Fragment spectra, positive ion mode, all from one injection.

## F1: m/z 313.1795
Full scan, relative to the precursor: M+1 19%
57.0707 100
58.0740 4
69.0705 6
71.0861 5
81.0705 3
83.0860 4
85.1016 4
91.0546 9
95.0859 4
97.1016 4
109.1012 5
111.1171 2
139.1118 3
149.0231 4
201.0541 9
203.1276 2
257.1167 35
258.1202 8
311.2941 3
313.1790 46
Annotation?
Tentative composition C20H25O3+. Confidence 0.60. It comes off at 859 s. Collision energy 30.
Structure candidates for C20H24O3 [M+H]+, most likely first: CC(C)(C)c1cc(C=C2C(=O)C=CC2=O)cc(C(C)(C)C)c1O (7%) | CC(C)(C)c1cc(C2=CC(=O)C=CC2=O)cc(C(C)(C)C)c1O (7%) | other (86%)
Peak assignments: m/z 313.1790 precursor | m/z 201.0541 C12H9O3+ (loss of C8H16) | m/z 109.1012 C8H13+ | m/z 97.1016 C7H13+ | m/z 91.0546 C7H7+ | m/z 85.1016 C6H13+ | m/z 83.0860 C6H11+ | m/z 71.0861 C5H11+ | m/z 69.0705 C5H9+ | m/z 57.0707 C4H9+

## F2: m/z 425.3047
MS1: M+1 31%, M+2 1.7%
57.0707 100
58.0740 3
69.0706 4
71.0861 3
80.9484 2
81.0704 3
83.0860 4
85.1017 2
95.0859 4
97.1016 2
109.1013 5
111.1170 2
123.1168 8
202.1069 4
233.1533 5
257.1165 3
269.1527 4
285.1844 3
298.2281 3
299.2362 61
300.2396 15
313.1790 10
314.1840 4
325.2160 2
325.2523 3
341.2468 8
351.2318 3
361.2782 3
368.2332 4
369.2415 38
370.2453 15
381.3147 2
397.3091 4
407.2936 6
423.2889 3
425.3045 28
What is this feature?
Tentative composition C28H41O3+. It comes off at 859 s. Collision energy 30.

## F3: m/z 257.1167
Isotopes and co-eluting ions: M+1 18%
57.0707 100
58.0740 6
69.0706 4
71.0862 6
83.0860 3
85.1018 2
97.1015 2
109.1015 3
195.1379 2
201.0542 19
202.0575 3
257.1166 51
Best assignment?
Tentative composition C16H17O3+. Confidence 0.65. It comes off at 860 s. Collision energy 30.
Peak assignments: m/z 257.1166 precursor | m/z 201.0542 C12H9O3+ (loss of C4H8) | m/z 71.0862 C5H11+ (loss of C11H6O3) | m/z 57.0707 C4H9+

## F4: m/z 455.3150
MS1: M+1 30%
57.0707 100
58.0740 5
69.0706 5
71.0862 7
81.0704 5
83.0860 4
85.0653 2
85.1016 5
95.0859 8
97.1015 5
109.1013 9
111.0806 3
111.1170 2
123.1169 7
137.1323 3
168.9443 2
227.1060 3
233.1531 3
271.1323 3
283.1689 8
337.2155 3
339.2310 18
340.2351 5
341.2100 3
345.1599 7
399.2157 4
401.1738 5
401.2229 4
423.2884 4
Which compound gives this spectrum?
Tentative composition C29H43O4+. Confidence 0.87. It comes off at 860 s. Collision energy 30.
Peak assignments: m/z 283.1689 C19H23O2+ (loss of C10H20O2) | m/z 109.1013 C8H13+ | m/z 97.1015 C7H13+ | m/z 95.0859 C7H11+ | m/z 85.1016 C6H13+ | m/z 83.0860 C6H11+ | m/z 81.0704 C6H9+ | m/z 71.0862 C5H11+ | m/z 69.0706 C5H9+ | m/z 57.0707 C4H9+

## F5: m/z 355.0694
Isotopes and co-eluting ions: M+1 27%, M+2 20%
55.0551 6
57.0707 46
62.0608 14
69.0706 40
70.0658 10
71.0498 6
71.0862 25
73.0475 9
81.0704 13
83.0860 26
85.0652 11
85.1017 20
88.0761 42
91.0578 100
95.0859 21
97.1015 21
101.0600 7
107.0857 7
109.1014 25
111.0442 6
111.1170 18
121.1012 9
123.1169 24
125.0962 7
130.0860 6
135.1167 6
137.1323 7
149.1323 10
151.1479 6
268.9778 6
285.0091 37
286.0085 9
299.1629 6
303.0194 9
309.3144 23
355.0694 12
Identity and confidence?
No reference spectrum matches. No confident formula. Low-mass fragments fit 151.1479 C11H19+, 149.1323 C11H17+, 137.1323 C10H17+, 135.1167 C10H15+, 125.0962 C8H13O+, 121.1012 C9H13+, 111.1170 C8H15+, 111.0442 C6H7O2+, 109.1014 C8H13+, 107.0857 C8H11+, 101.0600 C5H9O2+, 97.1015 C7H13+, 95.0859 C7H11+, 88.0761 C4H10NO+, 85.1017 C6H13+, 85.0652 C5H9O+, 83.0860 C6H11+, 81.0704 C6H9+, 71.0862 C5H11+, 71.0498 C4H7O+, 70.0658 C4H8N+, 69.0706 C5H9+. It comes off at 861 s. Collision energy 30.

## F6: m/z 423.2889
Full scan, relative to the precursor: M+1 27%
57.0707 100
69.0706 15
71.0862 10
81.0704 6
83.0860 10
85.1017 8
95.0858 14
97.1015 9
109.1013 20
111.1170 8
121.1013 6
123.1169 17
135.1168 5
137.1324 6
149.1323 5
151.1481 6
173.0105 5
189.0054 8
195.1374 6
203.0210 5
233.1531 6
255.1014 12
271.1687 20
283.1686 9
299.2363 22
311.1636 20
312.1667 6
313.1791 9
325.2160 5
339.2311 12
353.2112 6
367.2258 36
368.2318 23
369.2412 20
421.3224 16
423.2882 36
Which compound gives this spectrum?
Tentative composition C28H39O3+. Confidence 0.77. It comes off at 861 s. Collision energy 30.
Peak assignments: m/z 423.2882 precursor | m/z 353.2112 C23H29O3+ (loss of C5H10) | m/z 325.2160 C22H29O2+ (loss of C6H10O) | m/z 311.1636 C20H23O3+ (loss of C8H16) | m/z 255.1014 C16H15O3+ (loss of C12H24) | m/z 233.1531 C15H21O2+ (loss of C13H18O) | m/z 195.1374 C12H19O2+ | m/z 151.1481 C11H19+ | m/z 149.1323 C11H17+ | m/z 137.1324 C10H17+ | m/z 135.1168 C10H15+ | m/z 121.1013 C9H13+ | m/z 111.1170 C8H15+ | m/z 109.1013 C8H13+ | m/z 97.1015 C7H13+ | m/z 95.0858 C7H11+ | m/z 85.1017 C6H13+ | m/z 83.0860 C6H11+ | m/z 81.0704 C6H9+ | m/z 71.0862 C5H11+ | m/z 69.0706 C5H9+ | m/z 57.0707 C4H9+

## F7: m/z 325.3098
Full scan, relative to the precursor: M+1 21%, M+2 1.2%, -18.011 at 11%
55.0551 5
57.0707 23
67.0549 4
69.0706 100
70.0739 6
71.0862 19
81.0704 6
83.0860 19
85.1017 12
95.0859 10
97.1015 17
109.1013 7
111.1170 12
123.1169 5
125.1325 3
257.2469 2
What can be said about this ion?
Probably FA 21:1, C21H40O2, as [M+H]+. Confidence 0.78. It comes off at 862 s. Collision energy 30.
Peak assignments: m/z 111.1170 C8H15+ | m/z 109.1013 C8H13+ | m/z 97.1015 C7H13+ | m/z 95.0859 C7H11+ | m/z 85.1017 C6H13+ | m/z 83.0860 C6H11+ | m/z 81.0704 C6H9+ | m/z 71.0862 C5H11+ | m/z 69.0706 C5H9+ | m/z 67.0549 C5H7+ | m/z 57.0707 C4H9+ | m/z 55.0551 C4H7+

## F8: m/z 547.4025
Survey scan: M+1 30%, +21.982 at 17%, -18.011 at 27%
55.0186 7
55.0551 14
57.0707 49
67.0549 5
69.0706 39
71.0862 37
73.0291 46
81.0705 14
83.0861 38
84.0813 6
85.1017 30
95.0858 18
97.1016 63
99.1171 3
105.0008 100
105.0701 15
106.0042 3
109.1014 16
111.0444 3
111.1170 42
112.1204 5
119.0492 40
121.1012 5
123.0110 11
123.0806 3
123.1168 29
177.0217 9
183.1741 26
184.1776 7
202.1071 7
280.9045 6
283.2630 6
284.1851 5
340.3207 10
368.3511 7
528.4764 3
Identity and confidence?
Likely formula C30H58O6S ([M+H]+, ion C30H59O6S+). Confidence 0.74. It comes off at 863 s. Collision energy 30.
Structure candidates for C30H58O6S [M+H]+, most likely first: CCCCCCCCCCC(O)COC(=O)CCSCCC(=O)OCC(O)CCCCCCCCCC (in silico) (8%) | O=C(CCSCCC(=O)OCCCCCCCCCCCCO)OCCCCCCCCCCCCO (in silico) (3%) | other (89%)
Peak assignments: m/z 283.2630 C18H35O2+ | m/z 183.1741 C12H23O+ | m/z 177.0217 C6H9O4S+ | m/z 123.0110 C3H7O3S+ | m/z 121.1012 C9H13+ | m/z 119.0492 C8H7O+ | m/z 111.1170 C8H15+ | m/z 109.1014 C8H13+ | m/z 105.0701 C8H9+ | m/z 105.0008 C3H5O2S+ | m/z 97.1016 C7H13+ | m/z 95.0858 C7H11+ | m/z 85.1017 C6H13+ | m/z 83.0861 C6H11+ | m/z 81.0705 C6H9+ | m/z 73.0291 C3H5O2+ | m/z 71.0862 C5H11+ | m/z 69.0706 C5H9+ | m/z 67.0549 C5H7+ | m/z 57.0707 C4H9+ | m/z 55.0551 C4H7+ | m/z 55.0186 C3H3O+

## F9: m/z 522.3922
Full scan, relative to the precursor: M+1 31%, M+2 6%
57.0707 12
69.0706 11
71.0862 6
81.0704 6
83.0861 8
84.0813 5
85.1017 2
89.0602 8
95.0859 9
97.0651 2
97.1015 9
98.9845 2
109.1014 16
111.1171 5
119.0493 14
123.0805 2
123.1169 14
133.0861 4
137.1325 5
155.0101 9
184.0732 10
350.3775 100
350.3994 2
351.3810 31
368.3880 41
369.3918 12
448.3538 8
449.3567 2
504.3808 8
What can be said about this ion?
A weak lead: LPE O-22:1, C27H56NO6P, [M+H]+. A better scan would help confirm this. Confidence 0.69. It comes off at 863 s. Collision energy 30.
Peak assignments: m/z 504.3808 C27H55NO5P+ (loss of H2O) | m/z 368.3880 C24H50NO+ (loss of C3H7O5P) | m/z 350.3775 C24H48N+ (loss of C3H9O6P) | m/z 184.0732 C5H15NO4P+ | m/z 155.0101 C3H8O5P+ | m/z 137.1325 C10H17+ | m/z 119.0493 C8H7O+ | m/z 111.1171 C8H15+ | m/z 109.1014 C8H13+ | m/z 97.1015 C7H13+ | m/z 95.0859 C7H11+ | m/z 84.0813 C5H10N+ | m/z 83.0861 C6H11+ | m/z 81.0704 C6H9+ | m/z 71.0862 C5H11+ | m/z 69.0706 C5H9+ | m/z 57.0707 C4H9+

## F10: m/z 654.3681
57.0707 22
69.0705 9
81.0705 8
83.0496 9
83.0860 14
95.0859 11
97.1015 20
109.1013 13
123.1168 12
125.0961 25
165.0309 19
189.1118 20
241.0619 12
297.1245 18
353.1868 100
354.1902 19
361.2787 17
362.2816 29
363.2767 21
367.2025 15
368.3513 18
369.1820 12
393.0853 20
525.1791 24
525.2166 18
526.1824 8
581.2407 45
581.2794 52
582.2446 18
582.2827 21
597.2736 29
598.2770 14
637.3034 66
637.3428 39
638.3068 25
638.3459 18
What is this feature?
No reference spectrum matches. No confident formula. Losses from the precursor: NH3 to 637.3428. Low-mass fragments fit 125.0961 C8H13O+, 109.1013 C8H13+, 97.1015 C7H13+, 95.0859 C7H11+, 83.0860 C6H11+, 83.0496 C5H7O+, 81.0705 C6H9+, 69.0705 C5H9+. The spectrum may be mixed. It comes off at 864 s. Collision energy 30.

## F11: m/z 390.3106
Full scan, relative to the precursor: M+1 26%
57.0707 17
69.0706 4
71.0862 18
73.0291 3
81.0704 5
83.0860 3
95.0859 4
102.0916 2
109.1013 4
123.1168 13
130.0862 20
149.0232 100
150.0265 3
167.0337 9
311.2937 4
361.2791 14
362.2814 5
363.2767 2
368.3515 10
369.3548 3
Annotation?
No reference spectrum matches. No confident formula. Low-mass fragments fit 130.0862 C6H12NO2+, 71.0862 C5H11+. It comes off at 865 s. Collision energy 30.

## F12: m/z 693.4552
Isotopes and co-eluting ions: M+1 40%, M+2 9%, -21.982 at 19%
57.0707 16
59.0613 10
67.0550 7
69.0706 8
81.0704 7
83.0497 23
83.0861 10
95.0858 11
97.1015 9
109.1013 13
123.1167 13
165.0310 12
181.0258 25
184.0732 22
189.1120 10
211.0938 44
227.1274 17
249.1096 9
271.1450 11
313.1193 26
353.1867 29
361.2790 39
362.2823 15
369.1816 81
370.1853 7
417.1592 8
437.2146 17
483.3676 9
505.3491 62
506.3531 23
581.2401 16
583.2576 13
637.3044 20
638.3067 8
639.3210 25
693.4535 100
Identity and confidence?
Ion formula C37H66NaO10+; adduct and structure open. Class: Glycerolipids. This ion alone may not settle the call. Confidence 0.98. It comes off at 867 s. Collision energy 30.
Peak assignments: m/z 693.4535 precursor | m/z 505.3491 C28H50NaO6+ (loss of C9H16O4) | m/z 437.2146 C21H34NaO8+ | m/z 249.1096 C12H18NaO4+ | m/z 227.1274 C12H19O4+ | m/z 211.0938 C9H16NaO4+ | m/z 189.1120 C9H17O4+ | m/z 184.0732 C9H12O4+• | m/z 109.1013 C8H13+ | m/z 97.1015 C7H13+ | m/z 95.0858 C7H11+ | m/z 83.0861 C6H11+ | m/z 83.0497 C5H7O+ | m/z 81.0704 C6H9+ | m/z 69.0706 C5H9+ | m/z 67.0550 C5H7+ | m/z 57.0707 C4H9+

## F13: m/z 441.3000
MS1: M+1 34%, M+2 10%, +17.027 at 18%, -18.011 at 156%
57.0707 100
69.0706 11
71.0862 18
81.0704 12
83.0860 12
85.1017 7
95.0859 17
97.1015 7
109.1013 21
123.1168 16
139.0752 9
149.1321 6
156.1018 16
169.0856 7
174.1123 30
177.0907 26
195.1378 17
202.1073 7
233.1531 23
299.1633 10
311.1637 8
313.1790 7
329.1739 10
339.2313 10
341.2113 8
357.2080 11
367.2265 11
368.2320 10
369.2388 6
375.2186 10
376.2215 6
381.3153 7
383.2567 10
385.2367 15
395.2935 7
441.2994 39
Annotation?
Tentative composition C28H41O4+. Confidence 0.76. It comes off at 867 s. Collision energy 30.
Peak assignments: m/z 441.2994 precursor | m/z 385.2367 C24H33O4+ (loss of C4H8) | m/z 367.2265 C24H31O3+ (loss of C4H10O) | m/z 357.2080 C22H29O4+ (loss of C6H12) | m/z 341.2113 C22H29O3+ (loss of C6H12O) | m/z 339.2313 C23H31O2+ (loss of C5H10O2) | m/z 311.1637 C20H23O3+ (loss of C8H18O) | m/z 233.1531 C15H21O2+ | m/z 195.1378 C12H19O2+ | m/z 177.0907 C11H13O2+ | m/z 169.0856 C9H13O3+ | m/z 149.1321 C11H17+ | m/z 139.0752 C8H11O2+ | m/z 109.1013 C8H13+ | m/z 97.1015 C7H13+ | m/z 95.0859 C7H11+ | m/z 85.1017 C6H13+ | m/z 83.0860 C6H11+ | m/z 81.0704 C6H9+ | m/z 71.0862 C5H11+ | m/z 69.0706 C5H9+ | m/z 57.0707 C4H9+

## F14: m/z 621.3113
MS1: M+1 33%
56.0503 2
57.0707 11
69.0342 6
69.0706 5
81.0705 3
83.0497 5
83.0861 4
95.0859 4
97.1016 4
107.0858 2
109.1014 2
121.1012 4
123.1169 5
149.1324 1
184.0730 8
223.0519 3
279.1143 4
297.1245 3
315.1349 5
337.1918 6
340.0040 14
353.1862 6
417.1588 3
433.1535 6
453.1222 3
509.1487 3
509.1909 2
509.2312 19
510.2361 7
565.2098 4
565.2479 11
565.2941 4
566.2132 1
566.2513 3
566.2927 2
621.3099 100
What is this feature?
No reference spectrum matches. No confident formula. Low-mass fragments fit 149.1324 C11H17+, 121.1012 C9H13+, 109.1014 C8H13+, 107.0858 C8H11+, 97.1016 C7H13+, 95.0859 C7H11+, 83.0861 C6H11+, 83.0497 C5H7O+, 81.0705 C6H9+, 69.0706 C5H9+, 69.0342 C4H5O+. It comes off at 868 s. Collision energy 30.

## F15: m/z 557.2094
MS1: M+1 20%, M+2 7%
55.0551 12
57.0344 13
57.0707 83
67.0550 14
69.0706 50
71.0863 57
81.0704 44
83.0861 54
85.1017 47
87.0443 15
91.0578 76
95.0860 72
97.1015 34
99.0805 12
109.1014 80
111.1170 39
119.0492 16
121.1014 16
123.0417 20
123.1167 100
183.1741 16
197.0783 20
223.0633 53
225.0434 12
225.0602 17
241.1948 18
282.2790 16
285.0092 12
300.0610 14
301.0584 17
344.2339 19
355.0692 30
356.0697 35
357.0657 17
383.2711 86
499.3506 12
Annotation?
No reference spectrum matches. No confident formula. Low-mass fragments fit 121.1014 C9H13+, 111.1170 C8H15+, 109.1014 C8H13+, 99.0805 C6H11O+, 97.1015 C7H13+, 95.0860 C7H11+, 87.0443 C4H7O2+, 85.1017 C6H13+, 83.0861 C6H11+, 81.0704 C6H9+, 71.0863 C5H11+, 69.0706 C5H9+. It comes off at 870 s. Collision energy 30.

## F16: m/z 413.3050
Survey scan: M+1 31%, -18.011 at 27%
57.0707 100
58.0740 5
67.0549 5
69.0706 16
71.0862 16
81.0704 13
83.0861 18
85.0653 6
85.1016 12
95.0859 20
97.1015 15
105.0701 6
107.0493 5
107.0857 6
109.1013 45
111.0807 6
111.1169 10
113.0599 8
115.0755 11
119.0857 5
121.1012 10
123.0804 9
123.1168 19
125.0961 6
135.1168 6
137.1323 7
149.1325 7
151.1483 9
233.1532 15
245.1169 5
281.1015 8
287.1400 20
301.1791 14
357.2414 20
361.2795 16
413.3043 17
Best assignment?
Tentative composition C27H41O3+. Confidence 0.84. It comes off at 871 s. Collision energy 30.
Peak assignments: m/z 413.3043 precursor | m/z 245.1169 C15H17O3+ (loss of C12H24) | m/z 233.1532 C15H21O2+ (loss of C12H20O) | m/z 151.1483 C11H19+ | m/z 149.1325 C11H17+ | m/z 137.1323 C10H17+ | m/z 135.1168 C10H15+ | m/z 125.0961 C8H13O+ | m/z 123.0804 C8H11O+ | m/z 121.1012 C9H13+ | m/z 119.0857 C9H11+ | m/z 115.0755 C6H11O2+ | m/z 113.0599 C6H9O2+ | m/z 111.1169 C8H15+ | m/z 111.0807 C7H11O+ | m/z 109.1013 C8H13+ | m/z 107.0857 C8H11+ | m/z 107.0493 C7H7O+ | m/z 105.0701 C8H9+ | m/z 97.1015 C7H13+ | m/z 95.0859 C7H11+ | m/z 85.1016 C6H13+ | m/z 85.0653 C5H9O+ | m/z 83.0861 C6H11+ | m/z 81.0704 C6H9+ | m/z 71.0862 C5H11+ | m/z 69.0706 C5H9+ | m/z 67.0549 C5H7+ | m/z 57.0707 C4H9+

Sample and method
Species: Cricetulus griseus
MS platform: Thermo Q Exactive Orbitrap
Sample: extract: acidified chloroform/methanol (1:2); material: Golgi membrane from CHO cells; chromatography: Reversed phase; ACQUITY BEH C8 column (2.1 × 100 mm, 1.7 µm); Golgi membrane sample
Project: Analysis of short chain phosphatidylcholine (PC) on the Golgi membrane
